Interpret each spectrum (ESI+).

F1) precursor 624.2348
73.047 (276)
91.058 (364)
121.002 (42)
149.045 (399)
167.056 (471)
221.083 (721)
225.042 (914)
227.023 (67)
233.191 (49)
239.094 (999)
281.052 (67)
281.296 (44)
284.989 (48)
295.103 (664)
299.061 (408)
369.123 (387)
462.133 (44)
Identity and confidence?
Likely siloxane background ion. RT 13.5 min.

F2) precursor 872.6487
86.097 (211) <C5H12N+>
124.999 (98)
146.981 (39)
184.073 (999)
872.655 (152) <precursor>
Which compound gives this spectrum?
Ion formula probably C50H92NNaO7P+. Another ion of the same compound would help confirm this. RT 13.6 min.

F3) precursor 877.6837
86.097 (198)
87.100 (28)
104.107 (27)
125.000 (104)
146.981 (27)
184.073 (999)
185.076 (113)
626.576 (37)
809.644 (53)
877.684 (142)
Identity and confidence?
Tentatively the lipid PC O-44:6 (C52H94NO7P, [M+H]+). The selected precursor is its M+1 isotope peak. RT 13.7 min.

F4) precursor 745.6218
55.055 (54) <C4H7+>
57.070 (49) <C4H9+>
67.055 (66) <C5H7+>
69.070 (64) <C5H9+>
79.055 (94) <C6H7+>
81.070 (79) <C6H9+>
83.086 (63) <C6H11+>
93.070 (66) <C7H9+>
95.086 (171) <C7H11+>
107.085 (54) <C8H11+>
138.833 (38)
168.821 (42)
184.073 (208) <C5H15NO4P+>
264.268 (640) <C18H34N+>
364.355 (337)
458.832 (39)
504.146 (41)
576.258 (44)
586.591 (377) <C40H76NO+>
604.600 (999)
727.610 (50) <C42H84N2O5P+ loss of H2O>
What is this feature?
The ion is C42H86N2O6P+. Class: Organic phosphoric acids and derivatives. RT 14.3 min.

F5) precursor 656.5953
57.070 (75) <C4H9+>
60.899 (8)
67.055 (14) <C5H7+>
71.086 (57) <C5H11+>
73.029 (11) <C3H5O2+>
81.070 (29) <C6H9+>
83.086 (9) <C6H11+>
85.101 (45) <C6H13+>
95.086 (78) <C7H11+>
109.101 (31) <C8H13+>
123.117 (8) <C9H15+>
135.090 (7)
155.142 (10) <C10H19O+>
173.147 (8)
183.174 (16) <C12H23O+>
206.818 (65)
383.314 (72)
411.347 (79)
439.376 (138)
467.410 (104)
495.445 (10)
656.594 (999) <precursor>
Best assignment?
The ion is C41H79NNaO3+. Class: Fatty Acyls. Another ion of the same compound would help confirm this. RT 14.3 min.

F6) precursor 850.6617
71.073 (47)
71.086 (243) <C5H11+>
76.935 (31)
77.887 (30)
81.070 (34) <C6H9+>
81.113 (30)
85.101 (197) <C6H13+>
86.097 (594) <C5H12N+>
94.106 (32)
110.104 (29)
146.981 (561) <C2H5NaO4P+>
184.073 (367)
334.257 (33)
421.118 (39)
667.611 (271)
690.030 (38)
791.590 (199) <C45H85NaO7P+ loss of C3H9N>
828.530 (34)
850.667 (999) <precursor>
Annotation?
Likely the lipid PC O-40:2 (C48H94NO7P, [M+Na]+). RT 14.4 min.

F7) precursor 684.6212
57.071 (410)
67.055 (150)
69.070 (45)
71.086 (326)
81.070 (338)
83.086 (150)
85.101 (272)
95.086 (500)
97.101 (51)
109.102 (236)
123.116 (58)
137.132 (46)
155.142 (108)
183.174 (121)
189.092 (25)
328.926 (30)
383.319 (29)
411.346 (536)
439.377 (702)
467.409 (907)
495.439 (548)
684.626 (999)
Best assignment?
Small ions: 137.132 C10H17+, 123.116 C9H15+, 109.102 C8H13+, 97.101 C7H13+, 95.086 C7H11+, 85.101 C6H13+, 83.086 C6H11+, 81.070 C6H9+, 71.086 C5H11+, 67.055 C5H7+, 57.071 C4H9+. RT 14.7 min.

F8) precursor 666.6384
67.055 (26)
81.070 (24)
82.066 (45) <C5H8N+>
95.086 (31)
125.067 (21)
159.994 (21)
252.268 (207) <C17H34N+>
264.268 (999) <C18H34N+>
282.279 (123) <C18H36NO+>
288.034 (27)
630.614 (119)
648.630 (190) <C42H82NO3+ loss of H2O>
Best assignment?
Tentatively the lipid Cer 42:1;O3 (C42H83NO4, [M+H]+). RT 14.8 min.

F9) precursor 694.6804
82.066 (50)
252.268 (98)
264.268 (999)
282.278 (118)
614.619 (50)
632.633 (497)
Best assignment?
Formula candidates: C43H88N3O3+ 0.78. If right, neutral C43H87N3O3, [M+H]+. Assuming C43H88N3O3+: fragments: 632.633 C42H82NO2+, 614.619 C37H80N3O3+, 282.278 C18H36NO+, 264.268 C18H34N+, 252.268 C17H34N+, 82.066 C5H8N+. RT 14.9 min.

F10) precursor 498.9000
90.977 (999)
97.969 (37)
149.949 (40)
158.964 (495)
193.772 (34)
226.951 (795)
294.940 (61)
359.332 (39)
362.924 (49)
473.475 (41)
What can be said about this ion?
Likely salt cluster ion: C7H3O10F6Na6+. RT 15.0 min.

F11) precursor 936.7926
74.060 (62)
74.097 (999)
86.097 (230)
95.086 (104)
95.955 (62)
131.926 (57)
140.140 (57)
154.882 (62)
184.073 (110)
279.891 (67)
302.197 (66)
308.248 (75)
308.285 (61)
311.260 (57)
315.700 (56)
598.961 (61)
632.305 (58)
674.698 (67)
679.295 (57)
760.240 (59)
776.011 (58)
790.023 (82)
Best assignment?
Small ions: 95.086 C7H11+, 86.097 C5H12N+, 74.097 C4H12N+, 74.060 C3H8NO+. RT 15.2 min.

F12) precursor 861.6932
67.055 (71) <C5H7+>
69.070 (32) <C5H9+>
71.086 (19) <C5H11+>
79.055 (24) <C6H7+>
81.070 (114) <C6H9+>
83.086 (34) <C6H11+>
93.070 (38) <C7H9+>
95.086 (136) <C7H11+>
109.102 (60) <C8H13+>
121.101 (30) <C9H13+>
133.102 (17) <C10H13+>
206.816 (137)
448.348 (19)
479.225 (20)
484.205 (17)
552.505 (18)
559.475 (27) <C36H63O4+>
581.453 (28) <C36H62NaO4+>
597.491 (30) <C39H65O4+>
619.469 (23) <C39H64NaO4+>
634.011 (20)
861.692 (999) <precursor>
Identity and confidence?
The ion is C54H94NaO6+. Class: Glycerolipids. Another ion of the same compound would help confirm this. RT 15.3 min.

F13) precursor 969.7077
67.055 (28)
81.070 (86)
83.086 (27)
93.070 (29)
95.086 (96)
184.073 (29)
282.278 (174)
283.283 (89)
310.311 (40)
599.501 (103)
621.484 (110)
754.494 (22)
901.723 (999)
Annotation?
Small ions: 95.086 C7H11+, 81.070 C6H9+. RT 15.5 min.

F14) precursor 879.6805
67.055 (302) <C5H7+>
69.070 (277) <C5H9+>
71.086 (248) <C5H11+>
79.054 (201) <C6H7+>
81.070 (999) <C6H9+>
83.086 (313) <C6H11+>
93.070 (336) <C7H9+>
95.086 (897) <C7H11+>
109.101 (341) <C8H13+>
121.101 (272) <C9H13+>
135.117 (213) <C10H15+>
201.164 (230) <C15H21+>
287.237 (391) <C20H31O+>
575.496 (227) <C39H68K+>
752.009 (208)
811.679 (215) <C52H91O6+ loss of C2H5K>
What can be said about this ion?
Ion formula probably C54H96KO6+. RT 15.6 min.

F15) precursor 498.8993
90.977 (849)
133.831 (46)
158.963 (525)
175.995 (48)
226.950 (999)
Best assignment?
Likely salt cluster ion: C7H3O10F6Na6+. RT 15.7 min.

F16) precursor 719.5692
69.070 (21) <C5H9+>
81.070 (32) <C6H9+>
96.957 (18)
109.101 (32) <C8H13+>
121.100 (21) <C9H13+>
147.117 (23) <C11H15+>
156.961 (23)
351.229 (291) <C22H32NaO2+>
719.572 (999) <precursor>
Identity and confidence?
Tentatively the lipid CE 22:6 (C49H76O2, [M+Na]+). A better scan would help confirm this. RT 15.8 min.

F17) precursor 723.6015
109.101 (31) <C8H13+>
147.117 (33) <C11H15+>
169.923 (28)
194.952 (32)
355.260 (193) <C22H36NaO2+>
464.119 (31)
723.604 (999) <precursor>
Which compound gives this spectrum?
Tentatively the lipid CE 22:4 (C49H80O2, [M+Na]+). Another ion of the same compound would help confirm this. RT 16.3 min.

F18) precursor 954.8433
67.055 (735) <C5H7+>
69.070 (338) <C5H9+>
71.086 (105) <C5H11+>
79.054 (264) <C6H7+>
81.070 (915) <C6H9+>
83.086 (395) <C6H11+>
93.070 (339) <C7H9+>
95.086 (999) <C7H11+>
97.101 (319) <C7H13+>
107.086 (106) <C8H11+>
109.101 (629) <C8H13+>
121.101 (238) <C9H13+>
123.116 (197) <C9H15+>
135.116 (110) <C10H15+>
495.403 (196) <C30H55O5+>
599.498 (263)
601.513 (511)
607.558 (301)
629.543 (109)
655.560 (645)
657.580 (834) <C43H77O4+>
937.822 (313) <C61H109O6+ loss of NH3>
Annotation?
Ion formula probably C61H112NO6+. RT 16.4 min.

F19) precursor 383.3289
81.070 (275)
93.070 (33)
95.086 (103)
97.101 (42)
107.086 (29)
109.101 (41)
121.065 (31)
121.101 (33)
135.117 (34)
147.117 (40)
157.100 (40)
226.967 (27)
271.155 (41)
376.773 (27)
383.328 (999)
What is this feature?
Formula candidates: C27H43O+ 0.79. Assuming C27H43O+: assigned ions: 157.100 C12H13+, 147.117 C11H15+, 135.117 C10H15+, 121.101 C9H13+, 121.065 C8H9O+, 109.101 C8H13+, 107.086 C8H11+, 97.101 C7H13+, 95.086 C7H11+, 93.070 C7H9+, 81.070 C6H9+. RT 16.4 min.

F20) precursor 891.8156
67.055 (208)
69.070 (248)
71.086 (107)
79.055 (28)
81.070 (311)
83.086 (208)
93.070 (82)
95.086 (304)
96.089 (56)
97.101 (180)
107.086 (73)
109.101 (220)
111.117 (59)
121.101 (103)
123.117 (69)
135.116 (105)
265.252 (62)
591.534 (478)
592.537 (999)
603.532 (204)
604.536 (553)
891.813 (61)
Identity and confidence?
The ion is C56H108NO6+. Class: Glycerolipids. The selected precursor is its M+1 isotope peak. RT 16.5 min.

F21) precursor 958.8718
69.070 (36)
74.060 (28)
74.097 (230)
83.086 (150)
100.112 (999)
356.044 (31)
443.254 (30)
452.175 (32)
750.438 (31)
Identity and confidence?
Small ions: 100.112 C6H14N+, 83.086 C6H11+, 74.097 C4H12N+. RT 16.5 min.

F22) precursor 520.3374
60.081 (35)
86.097 (164) <C5H12N+>
124.999 (70) <C2H6O4P+>
184.073 (999) <C5H15NO4P+>
520.339 (117) <precursor>
Identity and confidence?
Likely the lipid LPC 18:2 (C26H50NO7P, [M+H]+). RT 16.5 min.

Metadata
Organism or sample type: Homo sapiens
Mass spectrometer: Q-Exactive HF
Study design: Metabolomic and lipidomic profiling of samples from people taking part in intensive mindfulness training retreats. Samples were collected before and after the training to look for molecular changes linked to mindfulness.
Sample: time: after training; treatment: after mindfulness training
Data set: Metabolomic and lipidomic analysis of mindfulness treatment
